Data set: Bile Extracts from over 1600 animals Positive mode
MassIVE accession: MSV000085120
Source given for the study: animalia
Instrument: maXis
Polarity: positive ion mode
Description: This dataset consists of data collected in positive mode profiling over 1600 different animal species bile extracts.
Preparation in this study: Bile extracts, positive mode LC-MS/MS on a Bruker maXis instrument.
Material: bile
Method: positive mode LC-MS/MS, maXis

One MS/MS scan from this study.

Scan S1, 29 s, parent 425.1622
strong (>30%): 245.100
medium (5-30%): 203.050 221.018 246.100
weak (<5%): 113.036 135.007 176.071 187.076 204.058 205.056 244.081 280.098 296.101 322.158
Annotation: Mass differences fit C6H12O6 to 245.100. Tentative formulas, best first: C22H25N4O3S+ (97% of fragment height). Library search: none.
